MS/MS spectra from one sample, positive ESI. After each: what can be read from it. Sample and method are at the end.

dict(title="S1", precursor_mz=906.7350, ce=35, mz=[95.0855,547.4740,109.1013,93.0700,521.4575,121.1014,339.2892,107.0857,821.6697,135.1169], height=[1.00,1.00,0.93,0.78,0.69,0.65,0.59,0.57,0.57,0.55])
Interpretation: Fragments with one fitting formula: 109.1013 C8H13+, 107.0857 C8H11+, 95.0855 C7H11+, 93.0700 C7H9+. No confident formula. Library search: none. Retention 7.2 min.

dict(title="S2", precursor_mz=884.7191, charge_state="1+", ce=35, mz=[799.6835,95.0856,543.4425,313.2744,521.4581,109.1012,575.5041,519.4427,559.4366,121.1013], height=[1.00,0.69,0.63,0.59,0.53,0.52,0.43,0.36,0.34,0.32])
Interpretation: Fragments with one fitting formula: 109.1012 C8H13+, 95.0856 C7H11+. No confident formula. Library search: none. Retention 7.7 min.

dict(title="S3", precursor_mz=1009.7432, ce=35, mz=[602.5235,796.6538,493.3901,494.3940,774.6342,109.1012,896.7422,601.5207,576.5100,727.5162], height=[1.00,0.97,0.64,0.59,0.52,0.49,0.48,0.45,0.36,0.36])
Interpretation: Fragments with one fitting formula: 109.1012 C8H13+. No confident formula. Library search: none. The spectrum may be mixed. Retention 7.8 min.

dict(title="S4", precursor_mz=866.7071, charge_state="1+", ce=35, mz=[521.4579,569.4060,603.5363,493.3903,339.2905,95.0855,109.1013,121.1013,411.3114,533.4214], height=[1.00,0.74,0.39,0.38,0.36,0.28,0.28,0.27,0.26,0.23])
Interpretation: Fragments with one fitting formula: 109.1013 C8H13+, 95.0855 C7H11+. No confident formula. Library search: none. Retention 7.9 min.

dict(title="S5", precursor_mz=879.7444, charge_state="1+", ce=35, mz=[521.4583,829.7190,109.1013,95.0856,493.3904,465.3583,121.1013,411.3127,523.4736,577.5202], height=[1.00,0.57,0.50,0.48,0.37,0.35,0.33,0.30,0.30,0.30], ann=["C33H61O4+","","C8H13+","C7H11+","C30H53O5+","C28H49O5+","","","C33H63O4+","C37H69O4+"])
Interpretation: Best ion formula, uncertain: C57H99O6+. The spectrum may be mixed. Retention 8.2 min.

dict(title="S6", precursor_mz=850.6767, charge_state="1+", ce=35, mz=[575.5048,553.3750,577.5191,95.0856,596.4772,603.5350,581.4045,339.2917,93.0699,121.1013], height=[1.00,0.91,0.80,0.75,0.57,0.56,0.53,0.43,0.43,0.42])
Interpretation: Fragments with one fitting formula: 95.0856 C7H11+, 93.0699 C7H9+. No confident formula. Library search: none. Retention 8.2 min.

dict(title="S7", precursor_mz=363.3119, charge_state="1+", ce=35, mz=[89.0598,151.0968,71.0856,241.2168,85.1013,73.0285,133.0857,196.1270,280.8967,350.9347], height=[1.00,0.91,0.54,0.38,0.24,0.18,0.17,0.13,0.13,0.13], ann=["","C6H15O4+","C5H11+","","C6H13+","C3H5O2+","","","",""])
Interpretation: C20H43O5+; most likely C20H42O5 as [M+H]+. No structure assigned. Retention 8.2 min.
Structure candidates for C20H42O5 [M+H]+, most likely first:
  3,6,9,12-Tetraoxatetracosan-1-ol, CCCCCCCCCCCCOCCOCCOCCOCCO 17%
  not listed 83%

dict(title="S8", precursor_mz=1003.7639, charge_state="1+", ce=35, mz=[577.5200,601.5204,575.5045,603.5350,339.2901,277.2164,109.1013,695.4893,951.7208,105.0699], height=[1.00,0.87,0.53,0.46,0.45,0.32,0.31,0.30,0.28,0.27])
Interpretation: Fragments with one fitting formula: 109.1013 C8H13+, 105.0699 C8H9+. No confident formula. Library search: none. Retention 8.3 min.

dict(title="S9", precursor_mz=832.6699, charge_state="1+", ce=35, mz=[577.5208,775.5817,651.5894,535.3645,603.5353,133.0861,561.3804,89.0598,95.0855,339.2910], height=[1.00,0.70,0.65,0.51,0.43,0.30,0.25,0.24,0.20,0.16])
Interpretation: Fragments with one fitting formula: 133.0861 C6H13O3+, 95.0855 C7H11+, 89.0598 C4H9O2+. Often a marker: 133.0861 (polyethylene glycol unit), 89.0598 (polyethylene glycol unit); isomers are possible. No confident formula. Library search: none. The spectrum may be mixed. Retention 8.3 min.

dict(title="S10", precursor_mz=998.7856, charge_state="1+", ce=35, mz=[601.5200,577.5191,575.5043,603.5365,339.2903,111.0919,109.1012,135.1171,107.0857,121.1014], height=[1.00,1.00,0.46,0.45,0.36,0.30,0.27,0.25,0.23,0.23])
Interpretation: Fragments with one fitting formula: 111.0919 C6H11N2+, 109.1012 C8H13+, 107.0857 C8H11+. No confident formula. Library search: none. Retention 8.4 min.

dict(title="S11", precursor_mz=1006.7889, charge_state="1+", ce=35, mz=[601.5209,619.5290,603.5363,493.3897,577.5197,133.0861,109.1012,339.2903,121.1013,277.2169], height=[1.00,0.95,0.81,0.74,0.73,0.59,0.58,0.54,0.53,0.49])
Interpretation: Fragments with one fitting formula: 133.0861 C6H13O3+, 109.1012 C8H13+. Often a marker: 133.0861 (polyethylene glycol unit); isomers are possible. No confident formula. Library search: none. The spectrum may be mixed. Retention 8.4 min.

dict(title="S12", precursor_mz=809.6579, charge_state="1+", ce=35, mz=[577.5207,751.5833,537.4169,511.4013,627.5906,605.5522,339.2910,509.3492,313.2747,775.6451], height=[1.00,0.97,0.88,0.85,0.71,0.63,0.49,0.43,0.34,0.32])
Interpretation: No confident formula. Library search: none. Retention 9.0 min.

dict(title="S13", precursor_mz=984.8035, charge_state="1+", ce=35, mz=[898.6856,603.5370,577.5214,601.5214,575.5049,339.2913,951.7317,770.6028,109.1013,687.4837], height=[1.00,1.00,0.93,0.90,0.57,0.44,0.42,0.37,0.32,0.26], ann=["","C39H71O4+","C37H69O4+","C39H69O4+","C37H67O4+","C24H37N+•","","","C8H13+","C44H65NO5+•"])
Interpretation: Best ion formula, uncertain: C64H106NO6+. Likely class: Glycerolipids. Retention 9.4 min.

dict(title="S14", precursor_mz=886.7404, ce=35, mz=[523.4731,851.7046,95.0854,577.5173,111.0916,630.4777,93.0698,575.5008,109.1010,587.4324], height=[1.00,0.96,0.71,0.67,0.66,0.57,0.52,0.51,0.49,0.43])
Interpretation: Losses from the precursor: H2O + NH3 to 851.7046. Fragments with one fitting formula: 111.0916 C6H11N2+, 109.1010 C8H13+, 95.0854 C7H11+, 93.0698 C7H9+. No confident formula. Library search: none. Retention 9.4 min.

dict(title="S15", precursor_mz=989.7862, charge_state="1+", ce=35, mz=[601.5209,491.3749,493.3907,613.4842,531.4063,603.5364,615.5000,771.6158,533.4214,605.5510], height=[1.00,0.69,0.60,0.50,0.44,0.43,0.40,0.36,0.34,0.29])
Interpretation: No confident formula. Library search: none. Retention 9.6 min.

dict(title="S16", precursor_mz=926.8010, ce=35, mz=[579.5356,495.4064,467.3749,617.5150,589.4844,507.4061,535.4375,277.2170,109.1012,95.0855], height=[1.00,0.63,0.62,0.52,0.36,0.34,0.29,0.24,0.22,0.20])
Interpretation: Fragments with one fitting formula: 109.1012 C8H13+, 95.0855 C7H11+. No confident formula. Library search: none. Retention 9.7 min.

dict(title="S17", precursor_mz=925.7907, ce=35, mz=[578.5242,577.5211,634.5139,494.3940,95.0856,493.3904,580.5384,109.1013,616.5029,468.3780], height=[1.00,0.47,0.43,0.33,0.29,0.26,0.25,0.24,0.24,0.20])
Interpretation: Best ion formula, uncertain: C55H106NO9+. The selected precursor is its M+1 isotope peak. Retention 9.7 min.

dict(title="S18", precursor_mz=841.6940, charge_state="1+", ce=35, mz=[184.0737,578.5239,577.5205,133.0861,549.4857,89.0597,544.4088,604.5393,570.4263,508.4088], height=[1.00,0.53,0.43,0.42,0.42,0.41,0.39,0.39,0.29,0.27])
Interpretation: Fragments with one fitting formula: 133.0861 C6H13O3+, 89.0597 C4H9O2+. Often a marker: 133.0861 (polyethylene glycol unit), 89.0597 (polyethylene glycol unit); isomers are possible. No confident formula. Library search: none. Retention 9.7 min.

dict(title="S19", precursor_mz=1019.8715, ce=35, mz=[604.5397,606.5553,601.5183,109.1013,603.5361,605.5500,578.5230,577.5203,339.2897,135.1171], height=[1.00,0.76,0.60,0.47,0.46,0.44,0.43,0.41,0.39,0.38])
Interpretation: Fragments with one fitting formula: 109.1013 C8H13+. No confident formula. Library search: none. Retention 9.8 min.

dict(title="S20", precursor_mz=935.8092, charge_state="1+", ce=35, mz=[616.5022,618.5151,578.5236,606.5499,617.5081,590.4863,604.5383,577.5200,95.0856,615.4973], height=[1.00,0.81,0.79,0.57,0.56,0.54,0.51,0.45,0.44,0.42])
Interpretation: Best ion formula, uncertain: C61H107O6+. Retention 10.4 min.

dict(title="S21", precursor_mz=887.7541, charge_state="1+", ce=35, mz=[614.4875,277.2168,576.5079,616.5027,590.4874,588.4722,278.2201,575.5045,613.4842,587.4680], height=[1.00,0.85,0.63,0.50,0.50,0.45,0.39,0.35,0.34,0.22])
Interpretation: The ion is C55H100NO7+. The selected precursor is its M+1 isotope peak. Retention 10.4 min.

dict(title="S22", precursor_mz=882.7772, charge_state="1+", ce=35, mz=[551.5051,575.5049,591.5001,95.0856,313.2746,109.1013,263.2377,547.4731,123.1170,239.2375], height=[1.00,0.72,0.41,0.13,0.10,0.09,0.08,0.05,0.05,0.04], ann=["C35H67O4+","","","C7H11+","C19H37O3+","C8H13+","C18H31O+","","C9H15+","C16H31O+"])
Interpretation: Best ion formula, uncertain: C53H104NO8+. Retention 10.8 min.

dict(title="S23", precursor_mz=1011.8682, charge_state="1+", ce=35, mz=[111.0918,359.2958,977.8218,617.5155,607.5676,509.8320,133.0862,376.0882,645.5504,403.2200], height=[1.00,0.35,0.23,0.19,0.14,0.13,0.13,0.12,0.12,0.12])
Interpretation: Fragments with one fitting formula: 133.0862 C6H13O3+, 111.0918 C6H11N2+. No confident formula. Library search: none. Retention 10.8 min.

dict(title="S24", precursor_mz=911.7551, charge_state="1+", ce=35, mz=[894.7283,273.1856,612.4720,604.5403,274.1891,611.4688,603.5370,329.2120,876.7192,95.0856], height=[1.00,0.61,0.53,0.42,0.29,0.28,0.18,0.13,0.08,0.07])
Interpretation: Losses from the precursor: NH3 to 894.7283. Fragments with one fitting formula: 95.0856 C7H11+. No confident formula. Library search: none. Retention 11.4 min.

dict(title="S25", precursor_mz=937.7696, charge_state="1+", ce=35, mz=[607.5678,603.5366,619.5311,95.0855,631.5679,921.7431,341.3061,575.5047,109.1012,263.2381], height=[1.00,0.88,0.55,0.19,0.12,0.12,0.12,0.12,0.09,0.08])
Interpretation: Fragments with one fitting formula: 109.1012 C8H13+, 95.0855 C7H11+. No confident formula. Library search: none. Retention 11.6 min.

dict(title="S26", precursor_mz=547.4722, ce=35, mz=[547.4734,81.0699,83.0855,95.0856,109.1012,97.1014,123.1168,121.1015,135.1169,93.0700], height=[1.00,0.11,0.08,0.08,0.07,0.06,0.06,0.06,0.06,0.05], ann=["C35H63O4+ precursor","C6H9+","C6H11+","C7H11+","C8H13+","C7H13+","C9H15+","","","C7H9+"])
Interpretation: Best ion formula, uncertain: C35H63O4+. Retention 12.0 min.

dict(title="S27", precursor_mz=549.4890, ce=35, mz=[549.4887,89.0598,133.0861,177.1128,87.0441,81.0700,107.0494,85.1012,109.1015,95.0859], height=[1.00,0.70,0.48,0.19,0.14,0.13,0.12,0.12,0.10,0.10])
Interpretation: Fragments with one fitting formula: 133.0861 C6H13O3+, 109.1015 C8H13+, 107.0494 C7H7O+, 95.0859 C7H11+, 89.0598 C4H9O2+, 87.0441 C4H7O2+, 85.1012 C6H13+, 81.0700 C6H9+. Often a marker: 133.0861 (polyethylene glycol unit), 89.0598 (polyethylene glycol unit); isomers are possible. No confident formula. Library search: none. The spectrum may be mixed. Retention 12.0 min.

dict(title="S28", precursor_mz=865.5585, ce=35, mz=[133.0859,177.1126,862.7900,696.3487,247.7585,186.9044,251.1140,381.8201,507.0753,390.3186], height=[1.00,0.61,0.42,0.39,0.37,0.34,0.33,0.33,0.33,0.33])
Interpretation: Fragments with one fitting formula: 133.0859 C6H13O3+. Often a marker: 133.0859 (polyethylene glycol unit); isomers are possible. No confident formula. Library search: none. Retention 12.0 min.

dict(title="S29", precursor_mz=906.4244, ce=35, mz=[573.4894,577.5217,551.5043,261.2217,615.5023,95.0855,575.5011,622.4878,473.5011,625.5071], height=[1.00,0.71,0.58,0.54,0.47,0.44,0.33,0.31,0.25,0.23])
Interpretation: Fragments with one fitting formula: 95.0855 C7H11+. No confident formula. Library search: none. Retention 12.1 min.

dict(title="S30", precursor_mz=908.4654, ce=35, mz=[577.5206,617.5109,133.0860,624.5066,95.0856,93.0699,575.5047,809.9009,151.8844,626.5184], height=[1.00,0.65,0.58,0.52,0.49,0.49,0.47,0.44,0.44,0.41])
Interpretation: Fragments with one fitting formula: 133.0860 C6H13O3+, 95.0856 C7H11+, 93.0699 C7H9+. Often a marker: 133.0860 (polyethylene glycol unit); isomers are possible. No confident formula. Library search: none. Retention 12.5 min.

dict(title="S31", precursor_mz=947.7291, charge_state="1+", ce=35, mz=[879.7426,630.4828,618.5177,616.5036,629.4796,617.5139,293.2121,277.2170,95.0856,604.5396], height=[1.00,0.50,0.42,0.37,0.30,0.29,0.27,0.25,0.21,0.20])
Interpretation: Fragments with one fitting formula: 95.0856 C7H11+. No confident formula. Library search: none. Retention 12.5 min.

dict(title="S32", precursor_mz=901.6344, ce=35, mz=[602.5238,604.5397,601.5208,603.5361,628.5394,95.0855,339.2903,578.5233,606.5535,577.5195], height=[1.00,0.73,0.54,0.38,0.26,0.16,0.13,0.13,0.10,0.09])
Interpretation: Fragments with one fitting formula: 95.0855 C7H11+. No confident formula. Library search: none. The spectrum may be mixed. Retention 12.7 min.

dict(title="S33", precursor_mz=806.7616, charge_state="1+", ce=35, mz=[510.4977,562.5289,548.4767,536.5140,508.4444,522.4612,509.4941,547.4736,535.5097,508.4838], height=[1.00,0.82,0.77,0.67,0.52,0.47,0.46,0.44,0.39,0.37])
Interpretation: Best ion formula, uncertain: C51H100NO5+. Retention 12.7 min.

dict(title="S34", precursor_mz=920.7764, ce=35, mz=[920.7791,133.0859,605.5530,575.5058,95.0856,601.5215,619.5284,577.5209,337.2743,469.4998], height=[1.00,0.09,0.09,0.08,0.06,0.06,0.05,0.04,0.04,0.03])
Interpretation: Best ion formula, uncertain: C58H104NaO6+. The spectrum may be mixed. Retention 12.7 min.

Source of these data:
Sample origin: Homo sapiens
Instrument: Obitrap ID-X Tribrid
Time: 2-10 days (fresh, pre-placement)
Decomposition stage: Fresh
Clinical group: deceased body donor
Material: tibial bone
Method: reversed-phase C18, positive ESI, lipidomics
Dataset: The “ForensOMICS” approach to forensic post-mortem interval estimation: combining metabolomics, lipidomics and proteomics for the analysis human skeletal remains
